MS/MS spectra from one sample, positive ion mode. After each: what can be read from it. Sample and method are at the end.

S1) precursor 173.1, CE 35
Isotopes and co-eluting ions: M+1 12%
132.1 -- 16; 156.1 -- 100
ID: Tentative composition C8H17N2O2+. Observed at 11.8 min.

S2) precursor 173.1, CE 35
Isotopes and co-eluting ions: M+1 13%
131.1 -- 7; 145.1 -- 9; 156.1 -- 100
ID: Ion formula C8H17N2O2+; adduct and structure open. This scan alone may not settle the call. Observed at 12.2 min.

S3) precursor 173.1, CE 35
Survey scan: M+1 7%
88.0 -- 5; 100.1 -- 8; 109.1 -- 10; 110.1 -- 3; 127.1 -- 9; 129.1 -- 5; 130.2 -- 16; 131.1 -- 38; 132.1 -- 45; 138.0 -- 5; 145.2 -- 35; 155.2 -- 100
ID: Tentative composition C8H17N2O2+. This scan alone may not settle the call. Observed at 12.3 min.

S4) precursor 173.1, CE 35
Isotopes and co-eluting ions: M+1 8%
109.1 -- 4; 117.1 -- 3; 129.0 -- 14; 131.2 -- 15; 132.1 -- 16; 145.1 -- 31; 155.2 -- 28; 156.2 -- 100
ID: Tentative composition C8H17N2O2+. This scan alone may not settle the call. Observed at 12.2 min.

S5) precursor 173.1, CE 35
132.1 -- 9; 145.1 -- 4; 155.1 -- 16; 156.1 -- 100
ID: Tentative composition C8H17N2O2+. Estimated probability 0.82. Observed at 12.3 min.
Candidates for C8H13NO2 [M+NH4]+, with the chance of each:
  Bemegride, CCC1(C)CC(=O)NC(=O)C1: 14%
  other: 86%

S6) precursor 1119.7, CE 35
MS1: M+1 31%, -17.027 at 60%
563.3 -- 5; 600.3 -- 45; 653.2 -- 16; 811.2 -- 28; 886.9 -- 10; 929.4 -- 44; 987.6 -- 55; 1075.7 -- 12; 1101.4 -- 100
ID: Tentative composition C60H96N9O11+. What was isolated is the M+1 isotope of that ion. Observed at 14.2 min.

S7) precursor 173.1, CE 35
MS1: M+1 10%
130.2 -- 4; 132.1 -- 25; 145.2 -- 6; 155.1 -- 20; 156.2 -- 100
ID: Tentative composition C8H17N2O2+. This scan alone may not settle the call. Observed at 12.4 min.

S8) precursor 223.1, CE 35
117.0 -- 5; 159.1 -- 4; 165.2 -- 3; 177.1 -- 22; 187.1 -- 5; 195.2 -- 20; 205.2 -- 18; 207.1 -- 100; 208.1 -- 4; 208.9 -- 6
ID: Tentative composition C11H15N2O3+. This ion alone may not settle the call. Observed at 12.2 min.

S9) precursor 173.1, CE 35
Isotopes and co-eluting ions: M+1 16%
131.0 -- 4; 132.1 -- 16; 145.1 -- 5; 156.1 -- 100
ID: Ion formula C8H17N2O2+; adduct and structure open. This scan alone may not settle the call. Observed at 11.9 min.

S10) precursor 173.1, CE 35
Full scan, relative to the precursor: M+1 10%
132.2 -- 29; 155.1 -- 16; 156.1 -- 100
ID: Tentative composition C8H17N2O2+. This ion alone may not settle the call. Observed at 12.7 min.

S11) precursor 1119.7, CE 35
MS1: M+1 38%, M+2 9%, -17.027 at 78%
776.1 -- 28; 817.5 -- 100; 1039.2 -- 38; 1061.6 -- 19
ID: [M+NH4]+ of C60H92N8O11; probably Aureobasidin A, CCC(C)C1NC(=O)C2CCCN2C(=O)C(Cc2ccccc2)N(C)C(=O)C(Cc2ccccc2)NC(=O)C(C(C)C)N(C)C(=O)C(C(C)CC)OC(=O)C(C(C)(C)O)N(C)C(=O)C(CC(C)C)NC(=O)C(C(C)C)N(C)C1=O or a near isomer. What was isolated is the M+1 isotope of that ion. Estimated probability 0.74. Observed at 14.4 min.

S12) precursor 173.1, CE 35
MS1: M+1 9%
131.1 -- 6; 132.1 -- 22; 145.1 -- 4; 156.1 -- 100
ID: Tentative composition C8H17N2O2+. This scan alone may not settle the call. Observed at 12.4 min.

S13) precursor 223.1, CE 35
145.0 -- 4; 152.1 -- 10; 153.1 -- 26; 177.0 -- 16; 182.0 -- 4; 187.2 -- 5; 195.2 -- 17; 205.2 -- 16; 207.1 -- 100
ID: Tentative composition C11H15N2O3+. This ion alone may not settle the call. Observed at 12.2 min.

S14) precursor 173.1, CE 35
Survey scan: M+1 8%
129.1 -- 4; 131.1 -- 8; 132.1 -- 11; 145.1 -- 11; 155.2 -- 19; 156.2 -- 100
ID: Tentative composition C8H17N2O2+. This scan alone may not settle the call. Observed at 12.2 min.

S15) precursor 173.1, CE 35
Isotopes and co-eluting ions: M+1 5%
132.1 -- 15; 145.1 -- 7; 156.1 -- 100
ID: Ion formula C8H17N2O2+; adduct and structure open. This scan alone may not settle the call. Observed at 12.0 min.

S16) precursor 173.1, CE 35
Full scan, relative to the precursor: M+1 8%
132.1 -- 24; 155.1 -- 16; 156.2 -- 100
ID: Tentative composition C8H17N2O2+. This scan alone may not settle the call. Observed at 12.5 min.

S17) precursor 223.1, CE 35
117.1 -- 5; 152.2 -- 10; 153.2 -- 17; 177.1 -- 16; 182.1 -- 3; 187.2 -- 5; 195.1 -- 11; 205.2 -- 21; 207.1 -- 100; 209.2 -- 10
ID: Tentative composition C11H15N2O3+. This ion alone may not settle the call. Observed at 12.3 min.

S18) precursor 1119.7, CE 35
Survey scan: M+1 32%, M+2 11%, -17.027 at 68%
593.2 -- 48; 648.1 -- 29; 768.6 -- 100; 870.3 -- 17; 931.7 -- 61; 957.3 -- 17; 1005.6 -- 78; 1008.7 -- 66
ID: [M+NH4]+ of C60H92N8O11; probably Aureobasidin A, CCC(C)C1NC(=O)C2CCCN2C(=O)C(Cc2ccccc2)N(C)C(=O)C(Cc2ccccc2)NC(=O)C(C(C)C)N(C)C(=O)C(C(C)CC)OC(=O)C(C(C)(C)O)N(C)C(=O)C(CC(C)C)NC(=O)C(C(C)C)N(C)C1=O or a near isomer. What was isolated is the M+1 isotope of that ion. Estimated probability 0.74. Observed at 14.3 min.

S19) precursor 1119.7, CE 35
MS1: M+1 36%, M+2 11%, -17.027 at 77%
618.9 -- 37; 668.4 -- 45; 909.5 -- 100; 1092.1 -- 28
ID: [M+NH4]+ of C60H92N8O11; probably Aureobasidin A, CCC(C)C1NC(=O)C2CCCN2C(=O)C(Cc2ccccc2)N(C)C(=O)C(Cc2ccccc2)NC(=O)C(C(C)C)N(C)C(=O)C(C(C)CC)OC(=O)C(C(C)(C)O)N(C)C(=O)C(CC(C)C)NC(=O)C(C(C)C)N(C)C1=O or a near isomer. What was isolated is the M+1 isotope of that ion. Estimated probability 0.74. Observed at 14.4 min.

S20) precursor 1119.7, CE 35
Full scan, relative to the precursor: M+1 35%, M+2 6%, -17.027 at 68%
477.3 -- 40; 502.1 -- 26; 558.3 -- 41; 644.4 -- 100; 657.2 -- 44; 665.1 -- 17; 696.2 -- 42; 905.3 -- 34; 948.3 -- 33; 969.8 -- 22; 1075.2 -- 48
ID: Tentative composition C60H96N9O11+. What was isolated is the M+1 isotope of that ion. Observed at 14.3 min.

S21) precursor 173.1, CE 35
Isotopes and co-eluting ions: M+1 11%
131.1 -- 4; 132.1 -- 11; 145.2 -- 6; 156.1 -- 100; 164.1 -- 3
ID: Tentative composition C8H17N2O2+. This scan alone may not settle the call. Observed at 12.3 min.

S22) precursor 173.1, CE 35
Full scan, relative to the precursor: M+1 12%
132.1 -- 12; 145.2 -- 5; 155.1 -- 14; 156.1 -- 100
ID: Tentative composition C8H17N2O2+. This scan alone may not settle the call. Observed at 12.1 min.

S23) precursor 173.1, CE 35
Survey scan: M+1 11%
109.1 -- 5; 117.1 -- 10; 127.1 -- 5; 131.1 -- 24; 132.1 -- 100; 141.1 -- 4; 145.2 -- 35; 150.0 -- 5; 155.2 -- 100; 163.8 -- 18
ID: Tentative composition C8H17N2O2+. This scan alone may not settle the call. Observed at 12.3 min.

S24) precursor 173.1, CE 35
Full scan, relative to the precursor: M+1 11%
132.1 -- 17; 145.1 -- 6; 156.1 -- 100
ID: Ion formula C8H17N2O2+; adduct and structure open. This scan alone may not settle the call. Observed at 12.0 min.

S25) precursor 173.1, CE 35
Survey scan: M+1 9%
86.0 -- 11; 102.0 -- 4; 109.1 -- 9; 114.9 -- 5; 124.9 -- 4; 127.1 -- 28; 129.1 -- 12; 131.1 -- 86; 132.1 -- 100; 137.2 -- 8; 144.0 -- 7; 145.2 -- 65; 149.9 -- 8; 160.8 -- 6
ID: Ion formula C8H17N2O2+; adduct and structure open. This scan alone may not settle the call. Observed at 12.1 min.

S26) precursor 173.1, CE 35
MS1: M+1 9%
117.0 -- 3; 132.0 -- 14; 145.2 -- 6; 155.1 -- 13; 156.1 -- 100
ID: Ion formula C8H17N2O2+; adduct and structure open. This scan alone may not settle the call. Observed at 12.0 min.

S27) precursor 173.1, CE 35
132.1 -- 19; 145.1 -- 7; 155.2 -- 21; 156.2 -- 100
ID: Tentative composition C8H17N2O2+. This scan alone may not settle the call. Observed at 11.9 min.

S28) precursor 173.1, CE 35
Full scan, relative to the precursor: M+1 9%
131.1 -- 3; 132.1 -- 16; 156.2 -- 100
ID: Ion formula C8H17N2O2+; adduct and structure open. This scan alone may not settle the call. Observed at 12.1 min.

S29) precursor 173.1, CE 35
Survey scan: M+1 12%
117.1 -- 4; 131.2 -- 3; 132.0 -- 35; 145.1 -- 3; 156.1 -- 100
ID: Tentative composition C8H17N2O2+. This scan alone may not settle the call. Observed at 12.5 min.

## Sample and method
Source given for the study: Brassica oleracea var. capitata
Mass spectrometer: LTQ-FT (Thermo Fisher Scientific)
Sample: tissue: leaf; cultivar: T-767; organism: Brassica oleracea var. capitata
Study: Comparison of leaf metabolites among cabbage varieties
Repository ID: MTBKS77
